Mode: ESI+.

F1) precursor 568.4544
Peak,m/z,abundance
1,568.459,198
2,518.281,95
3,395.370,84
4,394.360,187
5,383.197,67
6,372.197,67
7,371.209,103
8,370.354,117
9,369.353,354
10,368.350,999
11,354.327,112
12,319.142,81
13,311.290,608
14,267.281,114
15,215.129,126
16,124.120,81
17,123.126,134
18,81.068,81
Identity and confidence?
Ion formula probably C33H62NO6+. This scan alone may not settle the call. Some main peaks are unassigned, so the spectrum may be mixed. Observed at 347 s.

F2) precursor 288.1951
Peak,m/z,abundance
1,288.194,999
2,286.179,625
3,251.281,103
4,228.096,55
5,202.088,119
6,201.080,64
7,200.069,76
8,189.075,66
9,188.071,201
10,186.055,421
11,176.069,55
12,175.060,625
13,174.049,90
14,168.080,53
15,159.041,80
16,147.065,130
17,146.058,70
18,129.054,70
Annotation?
Ion formula probably C18H26NO2+. This scan alone may not settle the call. Observed at 349 s.

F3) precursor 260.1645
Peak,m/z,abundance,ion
1,260.165,999,C16H22NO2+ (precursor)
2,258.148,73,
3,230.142,102,
4,188.071,156,C11H10NO2+
5,187.049,81,
6,186.060,70,
7,176.065,59,
8,175.061,730,
9,147.064,100,
10,146.153,57,
11,146.060,89,C9H8NO+
Identity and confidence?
Likely formula C16H21NO2 ([M+H]+, ion C16H22NO2+). Estimated probability 0.77. Observed at 349 s.
Structure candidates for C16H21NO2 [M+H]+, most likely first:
2-heptyl-3-hydroxy-4(1H)-Quinolone, CCCCCCCc1nc2ccccc2c(O)c1O 25%
something else 75%

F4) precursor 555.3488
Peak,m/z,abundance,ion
1,555.348,999,C28H52NaO9+ (precursor)
2,496.161,17,
3,411.297,17,
4,410.291,108,
5,409.291,409,C22H42NaO5+
6,386.227,40,
7,385.218,74,
8,359.197,18,
9,358.194,36,
10,357.185,351,C16H30NaO7+
11,245.105,29,
12,239.160,73,C12H24NaO3+
13,213.130,21,
14,212.130,36,
15,211.131,361,
16,201.792,18,
17,187.054,54,
18,169.041,39,
Identity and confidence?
[M+Na]+ of C28H52O9; a weak lead is CCCCCCCCCC(CC(=O)O)OC(=O)CC(CCCCCCC)OC1OC(C)C(O)C(O)C1O or something close to it. Likely class: Fatty Acyls. Estimated probability 0.52. Observed at 353 s.
Structure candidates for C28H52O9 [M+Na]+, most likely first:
CCCCCCCCCC(CC(=O)O)OC(=O)CC(CCCCCCC)OC1OC(C)C(O)C(O)C1O 40%
CCCCCCCCCC(CC(=O)OC(CCCCCCC)CC(=O)O)OC1OC(C)C(O)C(O)C1O 15%
something else 45%

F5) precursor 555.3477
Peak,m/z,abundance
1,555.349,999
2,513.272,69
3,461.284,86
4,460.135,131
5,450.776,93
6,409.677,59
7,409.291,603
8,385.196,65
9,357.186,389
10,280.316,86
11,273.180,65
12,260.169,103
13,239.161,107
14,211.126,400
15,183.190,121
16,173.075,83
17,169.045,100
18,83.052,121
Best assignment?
Ion formula probably C28H52NaO9+. This scan alone may not settle the call. Observed at 355 s.

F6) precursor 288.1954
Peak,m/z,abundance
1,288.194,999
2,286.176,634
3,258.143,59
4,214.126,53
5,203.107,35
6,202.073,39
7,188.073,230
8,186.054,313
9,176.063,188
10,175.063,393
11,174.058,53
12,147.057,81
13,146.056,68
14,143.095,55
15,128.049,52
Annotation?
Composition C18H26NO2+; not identified further. Observed at 355 s.

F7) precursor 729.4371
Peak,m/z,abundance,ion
1,729.440,999,C36H66NaO13+ (precursor)
2,583.376,181,C30H56NaO9+
3,531.270,172,
4,471.222,76,C21H36NaO10+
5,443.322,62,
6,438.324,99,
7,437.316,430,C22H45O8+
8,416.197,69,
9,333.110,119,
10,317.107,55,C10H21O11+
11,316.117,122,
12,315.109,388,
13,240.160,99,
14,239.166,163,C14H23O3+
15,230.190,55,
16,197.039,64,
17,169.040,87,
18,166.152,57,
What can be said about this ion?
Likely formula C36H66O13 ([M+Na]+, ion C36H66NaO13+). This scan alone may not settle the call. Estimated probability 0.75. Observed at 357 s.
Structure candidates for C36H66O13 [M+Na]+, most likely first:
CCCCCCCCCCCC(CC(=O)OC(CCCCCCC)CC(=O)O)OC1OC(C)C(O)C(O)C1OC1OC(C)C(O)C(O)C1O (in silico) 14%
something else 86%

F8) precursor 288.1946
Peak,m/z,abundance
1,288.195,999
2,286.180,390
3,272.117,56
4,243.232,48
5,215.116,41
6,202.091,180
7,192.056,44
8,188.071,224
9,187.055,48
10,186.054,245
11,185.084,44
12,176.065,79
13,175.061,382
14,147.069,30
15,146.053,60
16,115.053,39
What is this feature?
Composition C18H26NO2+; not identified further. Observed at 357 s.

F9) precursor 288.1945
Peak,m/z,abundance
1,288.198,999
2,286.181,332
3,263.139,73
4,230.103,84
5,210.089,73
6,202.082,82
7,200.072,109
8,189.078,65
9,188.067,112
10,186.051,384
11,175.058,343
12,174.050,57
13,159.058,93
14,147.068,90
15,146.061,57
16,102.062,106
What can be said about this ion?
Ion formula probably C18H26NO2+. This scan alone may not settle the call. Observed at 365 s.

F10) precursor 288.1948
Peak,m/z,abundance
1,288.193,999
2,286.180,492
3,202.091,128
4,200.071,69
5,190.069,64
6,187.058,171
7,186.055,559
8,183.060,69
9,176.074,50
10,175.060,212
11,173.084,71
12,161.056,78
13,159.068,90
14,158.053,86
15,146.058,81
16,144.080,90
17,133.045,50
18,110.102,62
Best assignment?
Ion formula probably C18H26NO2+. This scan alone may not settle the call. Observed at 368 s.

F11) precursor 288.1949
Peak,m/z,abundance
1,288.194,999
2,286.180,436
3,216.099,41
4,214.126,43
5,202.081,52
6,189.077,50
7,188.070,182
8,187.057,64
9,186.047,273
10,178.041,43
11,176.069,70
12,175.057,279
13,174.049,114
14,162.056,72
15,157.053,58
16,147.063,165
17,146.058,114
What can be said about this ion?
Ion formula probably C18H26NO2+. This scan alone may not settle the call. Observed at 369 s.

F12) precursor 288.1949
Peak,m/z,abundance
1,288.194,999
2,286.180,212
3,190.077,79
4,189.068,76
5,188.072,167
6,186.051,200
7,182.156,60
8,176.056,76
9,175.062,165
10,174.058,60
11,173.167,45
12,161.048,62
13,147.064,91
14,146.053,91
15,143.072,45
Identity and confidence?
Ion formula probably C18H26NO2+. This scan alone may not settle the call. Observed at 378 s.

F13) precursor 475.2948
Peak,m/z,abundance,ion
1,473.321,60,
2,471.246,57,
3,443.431,77,
4,433.235,74,
5,419.228,74,
6,365.184,60,C20H30O4P+
7,363.169,924,C20H28O4P+
8,315.158,60,
9,309.103,72,
10,308.109,220,
11,307.108,999,C16H20O4P+
12,251.043,764,
13,250.225,97,
14,231.081,126,C17H11O+
15,226.118,69,
16,202.064,74,
17,200.057,72,
18,164.113,80,
What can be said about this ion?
[M+H]+ of C28H43O4P; best candidate, uncertain: bis(2,4-ditert-butylphenyl) hydrogen phosphate, CC(C)(C)c1ccc(OP(=O)(O)Oc2ccc(C(C)(C)C)cc2C(C)(C)C)c(C(C)(C)C)c1. Likely class: Organic phosphoric acids and derivatives. Estimated probability 0.69. Observed at 387 s.
Structure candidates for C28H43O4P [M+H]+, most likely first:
bis(2,4-ditert-butylphenyl) hydrogen phosphate, CC(C)(C)c1ccc(OP(=O)(O)Oc2ccc(C(C)(C)C)cc2C(C)(C)C)c(C(C)(C)C)c1 69%
something else 31%

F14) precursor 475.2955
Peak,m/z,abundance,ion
1,384.871,45,
2,364.176,191,
3,363.169,851,C20H28O4P+
4,362.186,115,
5,309.110,53,
6,308.115,156,
7,307.108,871,C16H20O4P+
8,306.110,46,
9,252.048,53,
10,251.045,999,C12H12O4P+
11,147.116,49,C11H15+
12,45.970,44,
Annotation?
[M+H]+ of C28H43O4P; best candidate, uncertain: bis(2,4-ditert-butylphenyl) hydrogen phosphate, CC(C)(C)c1ccc(OP(=O)(O)Oc2ccc(C(C)(C)C)cc2C(C)(C)C)c(C(C)(C)C)c1. Likely class: Organic phosphoric acids and derivatives. Estimated probability 0.56. Observed at 390 s.
Structure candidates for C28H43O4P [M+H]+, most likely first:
bis(2,4-ditert-butylphenyl) hydrogen phosphate, CC(C)(C)c1ccc(OP(=O)(O)Oc2ccc(C(C)(C)C)cc2C(C)(C)C)c(C(C)(C)C)c1 56%
something else 44%

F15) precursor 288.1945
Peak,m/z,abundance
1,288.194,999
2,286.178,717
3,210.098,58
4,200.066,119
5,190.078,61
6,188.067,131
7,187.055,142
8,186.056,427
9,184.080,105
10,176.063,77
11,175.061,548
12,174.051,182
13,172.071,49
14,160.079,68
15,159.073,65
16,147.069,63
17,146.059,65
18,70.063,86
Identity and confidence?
Ion formula probably C18H26NO2+. This scan alone may not settle the call. Observed at 403 s.

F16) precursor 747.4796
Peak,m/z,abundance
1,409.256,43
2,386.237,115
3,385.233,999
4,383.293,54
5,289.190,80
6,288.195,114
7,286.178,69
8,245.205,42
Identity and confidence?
Ion formula probably C44H68NaO8+. This scan alone may not settle the call. Estimated probability 0.80. Observed at 405 s.

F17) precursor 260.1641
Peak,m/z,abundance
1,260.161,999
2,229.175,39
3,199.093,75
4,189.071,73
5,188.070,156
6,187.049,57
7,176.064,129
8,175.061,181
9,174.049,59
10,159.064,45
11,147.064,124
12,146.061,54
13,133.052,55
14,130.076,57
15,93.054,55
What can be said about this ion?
Likely 2-heptyl-3-hydroxy-4(1H)-Quinolone, CCCCCCCc1nc2ccccc2c(O)c1O or a close isomer (C16H21NO2, [M+H]+). Observed at 407 s.

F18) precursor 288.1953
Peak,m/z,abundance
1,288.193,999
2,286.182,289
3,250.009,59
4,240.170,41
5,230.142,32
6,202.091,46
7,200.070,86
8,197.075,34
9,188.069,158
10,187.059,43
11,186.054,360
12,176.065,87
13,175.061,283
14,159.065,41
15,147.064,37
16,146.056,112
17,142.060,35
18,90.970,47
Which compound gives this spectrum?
Ion formula probably C18H26NO2+. This scan alone may not settle the call. Observed at 411 s.

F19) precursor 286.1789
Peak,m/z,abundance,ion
1,286.179,999,C18H24NO2+ (precursor)
2,214.081,61,
3,200.066,41,
4,189.077,162,
5,188.066,211,
6,187.063,45,
7,186.056,652,C11H8NO2+
8,184.074,116,C12H10NO+
9,176.064,79,
10,175.060,672,
11,174.050,53,
12,146.059,69,C9H8NO+
13,142.060,63,
14,130.070,57,
Which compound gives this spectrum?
Likely formula C18H23NO2 ([M+H]+, ion C18H24NO2+). This scan alone may not settle the call. Estimated probability 0.74. Observed at 413 s.
Structure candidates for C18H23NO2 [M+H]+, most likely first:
1-hydroxy-2-(non-1-en-1-yl)quinolin-4-one, CCCCCCCC=Cc1cc(=O)c2ccccc2n1O 27%
CCCCCCCC=Cc1[nH]c2ccccc2c(=O)c1O (in silico) 5%
something else 68%

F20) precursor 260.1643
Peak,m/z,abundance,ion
1,260.164,999,C16H22NO2+ (precursor)
2,258.209,104,
3,200.111,106,
4,188.072,335,C11H10NO2+
5,186.053,192,
6,176.070,156,C10H10NO2+
7,175.062,804,
8,159.064,75,
9,158.061,75,C10H8NO+
10,147.064,138,
11,146.062,221,
12,119.073,54,
13,115.053,73,C9H7+
14,104.048,78,C7H6N+
15,84.992,88,
Best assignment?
Likely formula C16H21NO2 ([M+H]+, ion C16H22NO2+). Estimated probability 0.76. Observed at 419 s.
Structure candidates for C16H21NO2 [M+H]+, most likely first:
2-heptyl-3-hydroxy-4(1H)-Quinolone, CCCCCCCc1nc2ccccc2c(O)c1O 38%
something else 62%

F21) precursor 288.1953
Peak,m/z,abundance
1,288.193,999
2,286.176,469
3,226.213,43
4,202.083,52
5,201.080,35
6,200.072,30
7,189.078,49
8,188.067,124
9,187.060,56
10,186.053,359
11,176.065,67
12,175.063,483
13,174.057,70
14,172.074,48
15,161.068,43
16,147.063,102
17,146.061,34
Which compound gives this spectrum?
Ion formula probably C18H26NO2+. This scan alone may not settle the call. Observed at 419 s.

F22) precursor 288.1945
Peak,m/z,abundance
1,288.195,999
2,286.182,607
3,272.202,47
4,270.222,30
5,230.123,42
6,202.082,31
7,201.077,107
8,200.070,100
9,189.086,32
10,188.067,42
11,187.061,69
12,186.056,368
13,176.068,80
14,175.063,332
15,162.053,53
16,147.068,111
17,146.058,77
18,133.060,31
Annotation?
Composition C18H26NO2+; not identified further. Observed at 421 s.

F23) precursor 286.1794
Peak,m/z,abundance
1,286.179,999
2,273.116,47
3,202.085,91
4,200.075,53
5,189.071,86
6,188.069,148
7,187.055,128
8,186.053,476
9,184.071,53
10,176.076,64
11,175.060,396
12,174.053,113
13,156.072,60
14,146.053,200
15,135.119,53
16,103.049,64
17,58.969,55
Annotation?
Likely calcium adduct ion: CaC15H29NNa+. Estimated probability 0.79. Observed at 428 s.

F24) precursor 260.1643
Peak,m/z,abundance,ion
1,260.162,999,C16H22NO2+ (precursor)
2,258.143,58,
3,247.133,40,
4,189.082,71,
5,188.065,71,
6,186.058,101,
7,177.080,61,
8,176.064,134,
9,175.063,253,
10,174.048,51,
11,172.078,38,C11H10NO+
12,147.070,78,
13,146.060,78,C9H8NO+
14,133.066,71,C9H9O+
Best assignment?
Likely formula C16H21NO2 ([M+H]+, ion C16H22NO2+). This scan alone may not settle the call. Estimated probability 0.74. Observed at 430 s.
Structure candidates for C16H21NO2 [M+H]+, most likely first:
2-heptyl-3-hydroxy-4(1H)-Quinolone, CCCCCCCc1nc2ccccc2c(O)c1O 26%
something else 74%

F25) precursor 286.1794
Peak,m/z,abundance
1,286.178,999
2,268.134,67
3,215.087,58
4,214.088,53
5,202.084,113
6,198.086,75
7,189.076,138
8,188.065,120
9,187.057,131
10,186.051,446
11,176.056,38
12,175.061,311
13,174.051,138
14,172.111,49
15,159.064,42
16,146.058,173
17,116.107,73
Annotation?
Ion formula probably C18H24NO2+. This scan alone may not settle the call. Observed at 430 s.

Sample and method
Organism or sample type: Pseudomonas aeruginosa
Acquired on: microTOF LC
Sample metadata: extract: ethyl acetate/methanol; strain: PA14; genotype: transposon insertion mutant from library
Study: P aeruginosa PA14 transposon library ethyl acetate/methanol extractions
